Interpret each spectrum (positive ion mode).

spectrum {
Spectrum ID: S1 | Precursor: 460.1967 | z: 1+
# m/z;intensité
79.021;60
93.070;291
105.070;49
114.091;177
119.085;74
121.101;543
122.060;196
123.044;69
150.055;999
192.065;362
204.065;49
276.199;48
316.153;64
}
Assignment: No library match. No confident formula. Small ions: 114.091 C6H12NO+, 93.070 C7H9+. Retention 2.9 min.

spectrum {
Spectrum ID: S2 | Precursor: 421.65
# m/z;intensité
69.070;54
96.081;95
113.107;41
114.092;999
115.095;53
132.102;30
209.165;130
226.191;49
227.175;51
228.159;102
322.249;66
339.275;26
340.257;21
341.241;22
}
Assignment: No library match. No confident formula. Small ions: 114.092 C6H12NO+, 96.081 C6H10N+, 69.070 C5H9+. Retention 2.4 min.

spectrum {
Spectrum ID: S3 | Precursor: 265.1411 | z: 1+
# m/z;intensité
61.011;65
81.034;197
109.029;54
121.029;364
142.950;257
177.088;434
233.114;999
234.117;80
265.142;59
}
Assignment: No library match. No confident formula. Small ions: 81.034 C5H5O+. Retention 2.9 min.

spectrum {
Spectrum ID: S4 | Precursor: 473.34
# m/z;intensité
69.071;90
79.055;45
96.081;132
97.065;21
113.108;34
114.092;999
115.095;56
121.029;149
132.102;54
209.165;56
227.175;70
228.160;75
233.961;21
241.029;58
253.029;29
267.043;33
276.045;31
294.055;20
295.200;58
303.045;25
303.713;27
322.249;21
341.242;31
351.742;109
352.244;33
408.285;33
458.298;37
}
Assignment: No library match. No confident formula. Small ions: 132.102 C6H14NO2+, 114.092 C6H12NO+, 96.081 C6H10N+. Retention 2.2 min.

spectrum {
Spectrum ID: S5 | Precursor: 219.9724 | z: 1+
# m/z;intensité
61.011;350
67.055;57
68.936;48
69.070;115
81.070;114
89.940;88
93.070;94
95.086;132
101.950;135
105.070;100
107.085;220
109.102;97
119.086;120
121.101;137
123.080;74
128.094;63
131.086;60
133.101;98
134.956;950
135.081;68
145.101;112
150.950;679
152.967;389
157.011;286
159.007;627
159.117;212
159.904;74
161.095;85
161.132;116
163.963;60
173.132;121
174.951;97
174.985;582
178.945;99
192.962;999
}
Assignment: Reads as iron adduct ion (FeC5H10NO3S+). Estimated probability 0.78. Retention 2.8 min.

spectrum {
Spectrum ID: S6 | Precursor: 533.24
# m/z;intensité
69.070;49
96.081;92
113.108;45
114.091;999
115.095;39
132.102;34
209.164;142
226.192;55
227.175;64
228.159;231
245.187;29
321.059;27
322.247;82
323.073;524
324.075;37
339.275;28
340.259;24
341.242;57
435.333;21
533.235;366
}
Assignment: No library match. No confident formula. Small ions: 114.091 C6H12NO+, 96.081 C6H10N+. Retention 2.6 min.

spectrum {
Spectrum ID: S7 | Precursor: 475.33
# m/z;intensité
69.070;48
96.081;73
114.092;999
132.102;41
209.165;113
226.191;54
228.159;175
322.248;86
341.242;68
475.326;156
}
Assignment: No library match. No confident formula. Small ions: 114.092 C6H12NO+, 96.081 C6H10N+. Retention 2.5 min.

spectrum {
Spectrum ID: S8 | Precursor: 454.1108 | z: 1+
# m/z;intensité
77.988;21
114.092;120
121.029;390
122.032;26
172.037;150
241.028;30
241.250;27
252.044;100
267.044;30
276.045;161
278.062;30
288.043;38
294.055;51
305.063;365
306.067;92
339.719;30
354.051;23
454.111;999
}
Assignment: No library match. No confident formula. Small ions: 114.092 C6H12NO+. Retention 2.2 min.

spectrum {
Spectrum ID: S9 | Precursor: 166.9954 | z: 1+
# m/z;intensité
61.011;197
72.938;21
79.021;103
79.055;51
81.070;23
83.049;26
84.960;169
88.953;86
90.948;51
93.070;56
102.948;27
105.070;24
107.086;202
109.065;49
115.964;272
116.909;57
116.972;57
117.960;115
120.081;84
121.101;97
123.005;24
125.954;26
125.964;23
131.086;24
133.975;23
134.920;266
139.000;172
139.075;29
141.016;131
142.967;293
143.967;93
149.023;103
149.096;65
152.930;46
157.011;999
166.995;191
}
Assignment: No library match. No confident formula. Retention 2.8 min.

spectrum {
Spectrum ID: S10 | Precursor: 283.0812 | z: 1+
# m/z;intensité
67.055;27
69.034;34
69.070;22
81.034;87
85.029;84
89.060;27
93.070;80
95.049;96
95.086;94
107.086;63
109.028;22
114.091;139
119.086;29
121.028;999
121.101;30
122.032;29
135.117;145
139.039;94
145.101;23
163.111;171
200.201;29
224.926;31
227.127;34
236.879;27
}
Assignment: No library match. No confident formula. Small ions: 107.086 C8H11+, 95.086 C7H11+, 95.049 C6H7O+, 93.070 C7H9+, 85.029 C4H5O2+, 81.034 C5H5O+. Retention 2.8 min.

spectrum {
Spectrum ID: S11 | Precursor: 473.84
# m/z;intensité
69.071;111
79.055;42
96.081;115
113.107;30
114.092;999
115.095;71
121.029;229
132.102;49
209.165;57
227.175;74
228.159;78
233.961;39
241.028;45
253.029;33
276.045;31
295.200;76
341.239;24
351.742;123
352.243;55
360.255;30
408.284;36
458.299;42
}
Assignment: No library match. No confident formula. Small ions: 114.092 C6H12NO+, 96.081 C6H10N+, 69.071 C5H9+. Retention 2.2 min.

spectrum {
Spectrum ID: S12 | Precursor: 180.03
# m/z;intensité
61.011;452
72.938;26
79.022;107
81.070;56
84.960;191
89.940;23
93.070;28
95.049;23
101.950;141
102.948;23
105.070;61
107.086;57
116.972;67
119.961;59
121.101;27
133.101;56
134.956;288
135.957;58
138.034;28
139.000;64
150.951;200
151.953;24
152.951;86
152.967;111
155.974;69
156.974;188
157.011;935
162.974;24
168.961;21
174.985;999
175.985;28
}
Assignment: Reads as inorganic or metal-containing ion. Estimated probability 0.80. Retention 2.8 min.

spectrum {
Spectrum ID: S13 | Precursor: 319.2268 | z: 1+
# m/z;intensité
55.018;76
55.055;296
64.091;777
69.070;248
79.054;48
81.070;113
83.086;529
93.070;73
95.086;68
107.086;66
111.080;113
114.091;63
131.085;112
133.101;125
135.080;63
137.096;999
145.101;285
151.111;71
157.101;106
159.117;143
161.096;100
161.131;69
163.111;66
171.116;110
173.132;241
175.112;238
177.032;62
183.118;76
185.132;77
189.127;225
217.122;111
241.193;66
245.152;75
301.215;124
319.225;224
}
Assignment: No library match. No confident formula. Small ions: 173.132 C13H17+, 159.117 C12H15+, 157.101 C12H13+, 145.101 C11H13+, 137.096 C9H13O+, 135.080 C9H11O+, 131.085 C10H11+, 114.091 C6H12NO+, 111.080 C7H11O+, 107.086 C8H11+, 95.086 C7H11+, 93.070 C7H9+, 83.086 C6H11+, 81.070 C6H9+, 69.070 C5H9+, 55.055 C4H7+, 55.018 C3H3O+. Retention 2.8 min.

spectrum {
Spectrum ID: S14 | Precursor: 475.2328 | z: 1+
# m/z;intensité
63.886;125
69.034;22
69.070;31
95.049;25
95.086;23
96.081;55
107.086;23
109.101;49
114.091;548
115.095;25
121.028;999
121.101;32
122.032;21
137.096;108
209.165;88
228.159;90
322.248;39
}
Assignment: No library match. No confident formula. Small ions: 137.096 C9H13O+, 114.091 C6H12NO+, 96.081 C6H10N+. Retention 2.6 min.

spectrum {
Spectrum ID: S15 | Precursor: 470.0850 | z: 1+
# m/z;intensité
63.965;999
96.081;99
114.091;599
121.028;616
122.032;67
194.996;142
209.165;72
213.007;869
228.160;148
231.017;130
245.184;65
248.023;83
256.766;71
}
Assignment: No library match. No confident formula. Small ions: 114.091 C6H12NO+, 96.081 C6H10N+. Retention 2.2 min.

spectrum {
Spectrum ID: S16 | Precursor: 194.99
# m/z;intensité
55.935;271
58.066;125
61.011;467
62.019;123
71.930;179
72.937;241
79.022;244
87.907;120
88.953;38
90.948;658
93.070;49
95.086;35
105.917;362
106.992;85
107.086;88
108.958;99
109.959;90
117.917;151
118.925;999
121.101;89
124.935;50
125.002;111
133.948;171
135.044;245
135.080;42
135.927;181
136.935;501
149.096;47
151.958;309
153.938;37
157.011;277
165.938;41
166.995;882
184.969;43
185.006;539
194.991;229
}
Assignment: Reads as inorganic or metal-containing ion. Estimated probability 0.80. Retention 2.8 min.

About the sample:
Source: Euphorbiaceae
Instrument: Q-Exactive Plus
Preparation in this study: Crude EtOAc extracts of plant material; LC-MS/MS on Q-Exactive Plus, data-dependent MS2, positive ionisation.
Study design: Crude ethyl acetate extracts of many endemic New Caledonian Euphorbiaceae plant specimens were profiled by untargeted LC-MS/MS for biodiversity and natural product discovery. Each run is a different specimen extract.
Sample: method: Q-Exactive Plus, ddMS2, positive mode; material: plant crude extract; extract: ethyl acetate; setting: New Caledonia
Title: New Caledonian Euphorbiaceae part2
Repository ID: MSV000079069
